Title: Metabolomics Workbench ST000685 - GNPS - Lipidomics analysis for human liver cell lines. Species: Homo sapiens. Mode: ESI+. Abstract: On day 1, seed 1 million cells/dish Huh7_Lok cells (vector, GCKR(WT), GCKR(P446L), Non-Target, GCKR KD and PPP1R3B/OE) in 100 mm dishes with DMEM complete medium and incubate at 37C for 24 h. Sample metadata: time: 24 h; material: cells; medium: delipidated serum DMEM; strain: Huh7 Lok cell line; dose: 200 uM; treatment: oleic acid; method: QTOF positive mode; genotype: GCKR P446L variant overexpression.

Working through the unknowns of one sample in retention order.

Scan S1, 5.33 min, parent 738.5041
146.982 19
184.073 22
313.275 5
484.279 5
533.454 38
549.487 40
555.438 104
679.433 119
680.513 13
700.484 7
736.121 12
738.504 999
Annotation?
Main product ions: 679.433 C36H65NaO8P+, 146.982 C2H5NaO4P+. Likely formula C39H74NO8P ([M+Na]+, ion C39H74NNaO8P+).

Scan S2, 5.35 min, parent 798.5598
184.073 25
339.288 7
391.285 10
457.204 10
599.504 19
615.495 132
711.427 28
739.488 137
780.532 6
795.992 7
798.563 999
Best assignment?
Peaks explained: 739.488 C39H73NaO9P+, 391.285 C24H39O4+. Probably PC 34:1;O, C42H82NO9P, as [M+Na]+.

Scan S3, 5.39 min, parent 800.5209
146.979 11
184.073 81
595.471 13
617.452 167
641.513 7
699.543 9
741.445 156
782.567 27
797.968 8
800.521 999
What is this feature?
Tentatively the lipid PC 36:6 (C44H76NO8P, [M+Na]+).

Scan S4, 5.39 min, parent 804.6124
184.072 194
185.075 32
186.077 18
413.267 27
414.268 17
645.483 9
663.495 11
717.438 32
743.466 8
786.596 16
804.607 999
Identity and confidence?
Best ion formula, uncertain: C44H87NO9P+.

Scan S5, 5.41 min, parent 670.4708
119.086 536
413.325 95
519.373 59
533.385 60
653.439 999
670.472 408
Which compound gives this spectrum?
Main product ions: 653.439 C40H61O7+, 533.385 C32H53O6+, 413.325 C24H45O5+, 119.086 C9H11+. Likely formula C40H60O7 ([M+NH4]+, ion C40H64NO7+).
Structure candidates for C40H60O7 [M+NH4]+, most likely first: CCCCCCCCCCCCCCCCCC(=O)OCC(O)C1OC(c2ccc(C)cc2)OC2COC(c3ccc(C)cc3)OC21 (0.30) | CCCCCCCCCCCCCCCCCC(=O)OCC(O)C1OC(c2ccc(C)c(C)c2)OC2COC(c3ccccc3)OC21 (in silico) (0.03) | CCCCCCCCCCCCCCCC(=O)OCC(O)C1OC(c2ccc(CC)cc2)OC2COC(c3ccc(CC)cc3)OC21 (in silico) (0.03) | something else (0.64)

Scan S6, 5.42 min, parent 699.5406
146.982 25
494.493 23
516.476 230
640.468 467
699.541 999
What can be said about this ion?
Assigned ions: 640.468 C34H68NNaO6P+, 494.493 C32H64NO2+, 146.982 C2H5NaO4P+. Likely formula C37H77N2O6P ([M+Na]+, ion C37H77N2NaO6P+).

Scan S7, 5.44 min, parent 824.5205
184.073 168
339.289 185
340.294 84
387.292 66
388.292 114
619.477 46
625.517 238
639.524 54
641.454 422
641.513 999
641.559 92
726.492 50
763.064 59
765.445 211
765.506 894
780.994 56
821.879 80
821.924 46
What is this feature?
Tentatively the lipid PC 38:8 (C46H76NO8P, [M+Na]+). This ion alone may not settle the call.

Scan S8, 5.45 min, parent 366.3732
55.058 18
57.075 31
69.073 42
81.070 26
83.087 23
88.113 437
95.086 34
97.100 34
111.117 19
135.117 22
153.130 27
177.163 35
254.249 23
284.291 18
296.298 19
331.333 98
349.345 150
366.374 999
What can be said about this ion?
Fragment formulas: 349.345 C24H45O+, 331.333 C24H43+, 177.163 C13H21+, 88.113 C5H14N+. Likely formula C24H47NO ([M+H]+, ion C24H48NO+).
Structure candidates for C24H47NO [M+H]+, most likely first: N-pentylnonadec-9-enamide, CCCCCCCCCC=CCCCCCCCC(=O)NCCCCC (0.08) | something else (0.92)

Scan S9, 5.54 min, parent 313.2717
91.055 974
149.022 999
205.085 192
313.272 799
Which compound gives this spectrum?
Best ion formula, uncertain: C19H37O3+. This scan alone may not settle the call.

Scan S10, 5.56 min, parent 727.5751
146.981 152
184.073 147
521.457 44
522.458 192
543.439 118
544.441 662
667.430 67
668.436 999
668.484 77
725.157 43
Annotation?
Best ion formula, uncertain: C41H80N2O6P+. This scan alone may not settle the call.

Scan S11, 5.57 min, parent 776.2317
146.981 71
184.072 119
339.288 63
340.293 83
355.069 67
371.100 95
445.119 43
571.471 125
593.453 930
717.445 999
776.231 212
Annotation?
Reads as siloxane background ion. This scan alone may not settle the call.

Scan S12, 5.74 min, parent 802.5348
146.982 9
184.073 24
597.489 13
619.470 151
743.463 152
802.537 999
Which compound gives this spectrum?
Peaks explained: 743.463 C41H69NaO8P+, 146.982 C2H5NaO4P+. Probably PC 36:5, C44H78NO8P, as [M+Na]+.

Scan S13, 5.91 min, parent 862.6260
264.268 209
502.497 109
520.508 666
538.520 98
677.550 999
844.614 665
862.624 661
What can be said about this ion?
Fragments: 677.550 C38H77O9+, 520.508 C34H66NO2+. Tentatively the lipid Hex2Cer 34:1;O2 (C46H87NO13, [M+H]+).

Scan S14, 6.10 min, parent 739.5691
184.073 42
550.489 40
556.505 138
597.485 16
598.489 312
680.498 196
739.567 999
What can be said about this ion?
Likely formula C40H81N2O6P ([M+Na]+, ion C40H81N2NaO6P+).

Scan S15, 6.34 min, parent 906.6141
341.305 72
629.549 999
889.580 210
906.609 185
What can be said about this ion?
Assigned ions: 889.580 C47H86O13P+, 629.549 C41H73O4+, 341.305 C21H41O3+. Likely formula C47H85O13P ([M+NH4]+, ion C47H89NO13P+). Class: Glycerophospholipids.
